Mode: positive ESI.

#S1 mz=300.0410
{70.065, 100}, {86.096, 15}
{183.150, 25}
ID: Low-mass fragments fit 86.096 C5H12N+, 70.065 C4H8N+. Commonly read as 86.096 (leucine or isoleucine immonium), 70.065 (proline immonium), though other structures fit. No formula scored well. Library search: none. tR 2.1 min.

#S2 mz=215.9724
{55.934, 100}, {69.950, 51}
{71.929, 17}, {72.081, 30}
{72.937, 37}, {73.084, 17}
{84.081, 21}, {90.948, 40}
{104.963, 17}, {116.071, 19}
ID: Likely inorganic or metal-containing ion. Confidence 0.65. tR 2.1 min.

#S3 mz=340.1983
{70.065, 24} <C4H8N+>, {84.056, 50} <C3H6N3+>
{98.060, 14} <C5H8NO+>, {114.066, 9} <C4H8N3O+>
{125.071, 14} <C6H9N2O+>, {165.102, 44} <C9H13N2O+>
{167.118, 33} <C9H15N2O+>, {195.113, 100} <C10H15N2O2+>
{209.129, 28} <C11H17N2O2+>, {308.172, 59} <C14H22N5O3+ (CH4O lost)>
ID: Likely formula C15H25N5O4 ([M+H]+, ion C15H26N5O4+). Confidence 0.86. tR 2.1 min.

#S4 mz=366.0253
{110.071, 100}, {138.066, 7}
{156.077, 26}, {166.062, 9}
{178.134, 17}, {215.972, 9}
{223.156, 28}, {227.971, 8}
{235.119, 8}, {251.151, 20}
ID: Low-mass fragments fit 156.077 C6H10N3O2+, 138.066 C6H8N3O+, 110.071 C5H8N3+. Commonly read as 110.071 (histidine immonium), though other structures fit. No formula scored well. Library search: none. tR 2.1 min.

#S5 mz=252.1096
{82.052, 8}, {86.096, 11}
{91.054, 18} <C7H7+>, {110.071, 64} <C5H8N3+>
{111.074, 41}, {124.050, 9} <C5H6N3O+>
{136.062, 18} <C5H6N5+>, {179.137, 13}
{192.088, 100} <C8H10N5O+ (C2H4O2 lost)>, {252.109, 10} <C10H14N5O3+ (precursor)>
ID: Likely formula C10H13N5O3 ([M+H]+, ion C10H14N5O3+). Confidence 0.81. tR 2.1 min.

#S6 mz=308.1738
{70.065, 43} <C4H8N+>, {84.055, 21} <C3H6N3+>
{86.096, 14} <C5H12N+>, {98.060, 27} <C5H8NO+>
{125.071, 21} <C6H9N2O+>, {165.102, 16} <C9H13N2O+>
{167.118, 41} <C9H15N2O+>, {195.113, 100} <C10H15N2O2+>
{209.128, 26} <C11H17N2O2+ (C3H5N3O lost)>, {308.173, 36} <C14H22N5O3+ (precursor)>
ID: Likely formula C14H21N5O3 ([M+H]+, ion C14H22N5O3+). Confidence 0.70. tR 2.1 min.

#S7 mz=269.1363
{57.070, 17} <C4H9+>, {86.035, 27}
{98.035, 14} <C3H4N3O+>, {113.046, 100}
{125.046, 92} <C4H5N4O+>, {127.061, 14} <C4H7N4O+>
{128.045, 24} <C4H6N3O2+>, {138.041, 14}
{166.036, 13} <C5H4N5O2+>, {195.063, 20} <C6H7N6O2+ (C4H10O lost)>
ID: Tentative composition C10H17N6O3+. Another ion of the same compound would help confirm this. Confidence 0.67. tR 2.1 min.

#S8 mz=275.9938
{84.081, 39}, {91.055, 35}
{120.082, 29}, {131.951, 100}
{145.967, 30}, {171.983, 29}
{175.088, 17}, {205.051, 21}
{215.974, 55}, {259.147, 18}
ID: Likely iron adduct ion: FeC9H11NO4Na+. Confidence 0.78. tR 2.1 min.

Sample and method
Organism: Burkholderia
MS platform: Orbitrap ID-X
Method: Orbitrap ID-X LC-MS/MS
Extract: butanol
Medium: M20
Dataset: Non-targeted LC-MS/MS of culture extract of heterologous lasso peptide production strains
